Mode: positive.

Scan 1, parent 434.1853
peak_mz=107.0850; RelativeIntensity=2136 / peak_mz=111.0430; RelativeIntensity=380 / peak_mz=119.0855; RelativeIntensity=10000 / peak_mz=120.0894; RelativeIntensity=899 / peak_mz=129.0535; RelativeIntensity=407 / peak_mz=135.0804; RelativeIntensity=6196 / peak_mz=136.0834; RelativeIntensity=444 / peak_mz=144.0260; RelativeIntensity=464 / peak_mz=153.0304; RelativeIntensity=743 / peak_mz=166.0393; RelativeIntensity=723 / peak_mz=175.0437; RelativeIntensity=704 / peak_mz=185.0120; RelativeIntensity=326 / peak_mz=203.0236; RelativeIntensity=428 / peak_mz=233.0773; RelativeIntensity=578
No annotation. Retention 5.8 min.

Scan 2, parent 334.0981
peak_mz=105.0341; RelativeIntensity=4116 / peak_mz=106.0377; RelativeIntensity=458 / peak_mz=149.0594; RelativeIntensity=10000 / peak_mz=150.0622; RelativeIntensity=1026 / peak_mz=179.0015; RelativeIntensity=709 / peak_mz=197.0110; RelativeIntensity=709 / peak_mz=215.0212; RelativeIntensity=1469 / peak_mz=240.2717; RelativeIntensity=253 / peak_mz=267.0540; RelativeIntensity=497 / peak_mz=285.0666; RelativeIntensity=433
No confident match or formula. Retention 7.1 min.

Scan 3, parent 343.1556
peak_mz=105.0335; RelativeIntensity=10000; ion=C7H5O+ / peak_mz=106.0370; RelativeIntensity=1262 / peak_mz=149.0629; RelativeIntensity=643 / peak_mz=163.0754; RelativeIntensity=9429; ion=C10H11O2+ / peak_mz=164.0792; RelativeIntensity=1208 / peak_mz=215.0225; RelativeIntensity=963 / peak_mz=341.2718; RelativeIntensity=403
Tentatively Di(propylene glycol) dibenzoate, CC(COCC(C)OC(=O)c1ccccc1)OC(=O)c1ccccc1 (C20H22O5, [M+H]+). Retention 7.3 min.
Possible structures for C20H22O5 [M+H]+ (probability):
- 60% Di(propylene glycol) dibenzoate, CC(COCC(C)OC(=O)c1ccccc1)OC(=O)c1ccccc1
- 11% 2-(2-benzoyloxypropoxy)propyl benzoate, CC(COC(=O)c1ccccc1)OCC(C)OC(=O)c1ccccc1
- 10% 3-(3-benzoyloxypropoxy)propyl benzoate, O=C(OCCCOCCCOC(=O)c1ccccc1)c1ccccc1
- 9% 2-(1-benzoyloxypropan-2-yloxy)propyl benzoate, CC(COC(=O)c1ccccc1)OC(C)COC(=O)c1ccccc1
- 10% other

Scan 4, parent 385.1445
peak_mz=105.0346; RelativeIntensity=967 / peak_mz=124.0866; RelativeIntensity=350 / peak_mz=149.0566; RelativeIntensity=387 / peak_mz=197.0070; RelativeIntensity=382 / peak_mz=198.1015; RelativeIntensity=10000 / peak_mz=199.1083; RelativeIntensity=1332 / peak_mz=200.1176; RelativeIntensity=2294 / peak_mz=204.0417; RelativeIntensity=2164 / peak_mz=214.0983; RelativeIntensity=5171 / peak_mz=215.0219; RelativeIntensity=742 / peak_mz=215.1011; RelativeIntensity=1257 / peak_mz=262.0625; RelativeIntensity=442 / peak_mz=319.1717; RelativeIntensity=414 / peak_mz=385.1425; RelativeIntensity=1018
C18H21N6O2S+; most likely C18H20N6O2S as [M+H]+. No structure assigned. Retention 4.4 min.

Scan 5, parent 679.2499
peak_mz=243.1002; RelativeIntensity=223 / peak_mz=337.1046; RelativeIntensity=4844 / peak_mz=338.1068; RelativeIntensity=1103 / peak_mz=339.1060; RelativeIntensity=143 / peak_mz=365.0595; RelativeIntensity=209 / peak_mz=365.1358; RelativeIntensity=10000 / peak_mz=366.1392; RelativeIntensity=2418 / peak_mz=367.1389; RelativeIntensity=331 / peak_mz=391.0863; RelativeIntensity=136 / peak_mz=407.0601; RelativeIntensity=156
C38H40NaO10+; most likely C19H20O5 as [2M+Na]+. No structure assigned. Another ion of the same compound would help confirm this. Retention 6.4 min.

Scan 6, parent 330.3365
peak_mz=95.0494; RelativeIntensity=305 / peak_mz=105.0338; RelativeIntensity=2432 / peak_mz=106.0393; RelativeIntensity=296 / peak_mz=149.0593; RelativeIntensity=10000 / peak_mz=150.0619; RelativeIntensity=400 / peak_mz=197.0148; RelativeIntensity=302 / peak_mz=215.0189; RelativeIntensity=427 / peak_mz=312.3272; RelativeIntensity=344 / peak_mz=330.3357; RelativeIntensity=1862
The ion is C20H44NO2+. Retention 6.8 min.

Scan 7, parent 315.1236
peak_mz=105.0337; RelativeIntensity=3198; ion=C7H5O+ / peak_mz=106.0366; RelativeIntensity=245 / peak_mz=149.0594; RelativeIntensity=10000; ion=C9H9O2+ / peak_mz=150.0626; RelativeIntensity=1016 / peak_mz=215.0239; RelativeIntensity=237
[M+H]+ of C18H18O5; probably Diethylene glycol dibenzoate, O=C(OCCOCCOC(=O)c1ccccc1)c1ccccc1 or a near isomer. Retention 7.6 min.
Possible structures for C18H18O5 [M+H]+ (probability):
- 42% Diethylene glycol dibenzoate, O=C(OCCOCCOC(=O)c1ccccc1)c1ccccc1
- 58% other

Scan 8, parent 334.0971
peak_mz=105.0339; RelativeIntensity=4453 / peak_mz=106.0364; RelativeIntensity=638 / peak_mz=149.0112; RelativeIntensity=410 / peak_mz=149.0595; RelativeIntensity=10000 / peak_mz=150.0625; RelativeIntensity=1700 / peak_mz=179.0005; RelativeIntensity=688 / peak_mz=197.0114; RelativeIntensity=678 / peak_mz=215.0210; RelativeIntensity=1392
Unassigned. Retention 7.6 min.

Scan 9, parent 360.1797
peak_mz=105.0339; RelativeIntensity=7271; ion=C7H5O+ / peak_mz=106.0369; RelativeIntensity=432 / peak_mz=149.0587; RelativeIntensity=364 / peak_mz=163.0759; RelativeIntensity=10000; ion=C10H11O2+ / peak_mz=164.0797; RelativeIntensity=1030 / peak_mz=197.0111; RelativeIntensity=359 / peak_mz=215.0203; RelativeIntensity=428
Tentatively Di(propylene glycol) dibenzoate, CC(COCC(C)OC(=O)c1ccccc1)OC(=O)c1ccccc1 (C20H22O5, [M+NH4]+). Likely class: Benzene and substituted derivatives. Retention 4.5 min.
Possible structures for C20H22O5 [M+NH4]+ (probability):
- 63% Di(propylene glycol) dibenzoate, CC(COCC(C)OC(=O)c1ccccc1)OC(=O)c1ccccc1
- 14% 2-(2-benzoyloxypropoxy)propyl benzoate, CC(COC(=O)c1ccccc1)OCC(C)OC(=O)c1ccccc1
- 6% 2-(1-benzoyloxypropan-2-yloxy)propyl benzoate, CC(COC(=O)c1ccccc1)OC(C)COC(=O)c1ccccc1
- 4% 3-(3-benzoyloxypropoxy)propyl benzoate, O=C(OCCCOCCCOC(=O)c1ccccc1)c1ccccc1
- 13% other

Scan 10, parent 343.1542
peak_mz=95.0488; RelativeIntensity=265 / peak_mz=105.0336; RelativeIntensity=10000; ion=C7H5O+ / peak_mz=106.0368; RelativeIntensity=1124 / peak_mz=149.0602; RelativeIntensity=296 / peak_mz=163.0758; RelativeIntensity=9419; ion=C10H11O2+ / peak_mz=164.0802; RelativeIntensity=782 / peak_mz=197.0114; RelativeIntensity=346 / peak_mz=215.0228; RelativeIntensity=564 / peak_mz=285.0679; RelativeIntensity=252
Tentatively Di(propylene glycol) dibenzoate, CC(COCC(C)OC(=O)c1ccccc1)OC(=O)c1ccccc1 (C20H22O5, [M+H]+). Likely class: Benzene and substituted derivatives. Retention 4.9 min.
Possible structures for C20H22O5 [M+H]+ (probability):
- 60% Di(propylene glycol) dibenzoate, CC(COCC(C)OC(=O)c1ccccc1)OC(=O)c1ccccc1
- 11% 2-(2-benzoyloxypropoxy)propyl benzoate, CC(COC(=O)c1ccccc1)OCC(C)OC(=O)c1ccccc1
- 10% 3-(3-benzoyloxypropoxy)propyl benzoate, O=C(OCCCOCCCOC(=O)c1ccccc1)c1ccccc1
- 9% 2-(1-benzoyloxypropan-2-yloxy)propyl benzoate, CC(COC(=O)c1ccccc1)OC(C)COC(=O)c1ccccc1
- 10% other

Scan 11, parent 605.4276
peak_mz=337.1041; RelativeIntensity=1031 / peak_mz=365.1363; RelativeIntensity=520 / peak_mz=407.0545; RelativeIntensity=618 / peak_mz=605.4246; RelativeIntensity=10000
Best ion formula, uncertain: C32H61O10+. Another ion of the same compound would help confirm this. Retention 7.2 min.

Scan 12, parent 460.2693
peak_mz=69.0341; RelativeIntensity=157 / peak_mz=91.0520; RelativeIntensity=185 / peak_mz=107.0850; RelativeIntensity=1057; ion=C8H11+ / peak_mz=111.0449; RelativeIntensity=262 / peak_mz=119.0854; RelativeIntensity=10000; ion=C9H11+ / peak_mz=120.0889; RelativeIntensity=961 / peak_mz=129.0538; RelativeIntensity=544; ion=C6H9O3+ / peak_mz=133.0664; RelativeIntensity=284 / peak_mz=135.0804; RelativeIntensity=4966; ion=C9H11O+ / peak_mz=136.0842; RelativeIntensity=336 / peak_mz=147.0630; RelativeIntensity=212 / peak_mz=215.0670; RelativeIntensity=164 / peak_mz=281.1354; RelativeIntensity=152 / peak_mz=415.2120; RelativeIntensity=546; ion=C24H31O6+ (C2H7N lost)
Best ion formula, uncertain: C26H38NO6+. A better scan would help confirm this. Retention 5.8 min.

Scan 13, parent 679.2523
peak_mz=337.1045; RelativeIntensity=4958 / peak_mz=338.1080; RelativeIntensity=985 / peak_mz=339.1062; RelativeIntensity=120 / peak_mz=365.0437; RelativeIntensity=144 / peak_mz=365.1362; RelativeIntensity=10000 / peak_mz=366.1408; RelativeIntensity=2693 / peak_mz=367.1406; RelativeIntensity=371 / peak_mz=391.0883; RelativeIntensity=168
Ranked ion formulas (unconfirmed): C33H43O15+ (score 0.08, explains 100%). Retention 5.4 min.

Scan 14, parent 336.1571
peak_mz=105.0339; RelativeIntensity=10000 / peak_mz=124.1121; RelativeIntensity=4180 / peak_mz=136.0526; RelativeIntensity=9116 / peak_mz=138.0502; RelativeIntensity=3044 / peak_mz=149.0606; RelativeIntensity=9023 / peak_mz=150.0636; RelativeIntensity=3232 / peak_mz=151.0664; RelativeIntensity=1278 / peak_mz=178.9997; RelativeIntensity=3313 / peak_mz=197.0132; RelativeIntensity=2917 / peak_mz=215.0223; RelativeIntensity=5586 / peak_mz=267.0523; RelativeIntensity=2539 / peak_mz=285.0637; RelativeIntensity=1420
Ranked ion formulas (unconfirmed): C16H22N3O5+ (score 0.09, explains 68%). Retention 5.6 min.

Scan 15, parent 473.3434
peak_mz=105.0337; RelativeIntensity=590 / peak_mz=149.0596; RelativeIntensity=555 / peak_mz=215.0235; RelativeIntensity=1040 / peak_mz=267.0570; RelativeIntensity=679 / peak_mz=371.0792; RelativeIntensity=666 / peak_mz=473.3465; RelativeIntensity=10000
Best ion formula, uncertain: C26H49O7+. A better scan would help confirm this. Retention 7.3 min.

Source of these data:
MS platform: maXis
Study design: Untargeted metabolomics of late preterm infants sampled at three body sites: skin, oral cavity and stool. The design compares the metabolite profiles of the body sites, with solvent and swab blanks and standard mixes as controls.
Method: C18 RP-UPLC maXis Impact positive mode
Run type: blank
